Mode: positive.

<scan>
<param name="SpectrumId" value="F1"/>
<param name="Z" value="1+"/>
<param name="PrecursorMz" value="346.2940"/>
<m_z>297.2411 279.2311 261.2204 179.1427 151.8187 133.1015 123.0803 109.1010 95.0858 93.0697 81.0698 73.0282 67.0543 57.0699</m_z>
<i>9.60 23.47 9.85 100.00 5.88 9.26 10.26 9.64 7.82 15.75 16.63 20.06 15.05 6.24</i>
<annotation>"C18H33O3+ loss of CH7NO" "C18H31O2+ loss of CH9NO2" "C18H29O+ loss of CH11NO3" "C12H19O+ loss of C7H21NO3" "" "C10H13+" "C8H11O+" "C8H13+" "C7H11+" "C7H9+" "C6H9+" "C3H5O2+" "C5H7+" "C4H9+"</annotation>
</scan>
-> Best ion formula, uncertain: C19H40NO4+. This scan alone may not settle the call. tR 361 s.

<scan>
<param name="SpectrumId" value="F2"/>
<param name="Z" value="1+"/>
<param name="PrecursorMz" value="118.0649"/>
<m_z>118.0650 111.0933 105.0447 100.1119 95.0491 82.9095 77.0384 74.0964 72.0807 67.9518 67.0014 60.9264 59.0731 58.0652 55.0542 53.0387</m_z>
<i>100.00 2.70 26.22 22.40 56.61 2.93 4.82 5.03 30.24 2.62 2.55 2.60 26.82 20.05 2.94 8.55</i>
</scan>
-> Composition C8H8N+; not identified further. tR 361 s.

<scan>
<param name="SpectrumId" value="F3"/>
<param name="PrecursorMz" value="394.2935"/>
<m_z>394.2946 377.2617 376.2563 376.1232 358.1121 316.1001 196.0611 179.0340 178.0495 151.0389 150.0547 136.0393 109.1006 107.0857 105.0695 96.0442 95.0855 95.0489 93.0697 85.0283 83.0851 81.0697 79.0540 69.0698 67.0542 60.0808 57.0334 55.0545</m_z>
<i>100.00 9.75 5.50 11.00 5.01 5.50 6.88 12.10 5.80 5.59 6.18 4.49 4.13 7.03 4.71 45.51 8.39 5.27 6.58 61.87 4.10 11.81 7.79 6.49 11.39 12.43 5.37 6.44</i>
<annotation>"precursor" "" "" "" "" "" "" "C9H7O4+" "C9H8NO3+" "C8H7O3+" "C8H8NO2+" "C7H6NO2+" "C8H13+" "C8H11+" "C8H9+" "C5H6NO+" "C7H11+" "C6H7O+" "C7H9+" "C4H5O2+" "C6H11+" "C6H9+" "C6H7+" "C5H9+" "C5H7+" "C3H10N+" "C3H5O+" "C4H7+"</annotation>
</scan>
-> Composition C23H40NO4+; not identified further. Class: Fatty Acyls. This scan alone may not settle the call. tR 362 s.

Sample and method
Source: Mus musculus
MS platform: Q Exactive
Preparation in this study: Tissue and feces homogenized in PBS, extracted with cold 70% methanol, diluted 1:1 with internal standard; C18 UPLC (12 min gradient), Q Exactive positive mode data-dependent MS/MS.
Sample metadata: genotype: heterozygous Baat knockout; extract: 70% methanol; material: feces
Data set: BAAT knockout mouse metabolome
Repository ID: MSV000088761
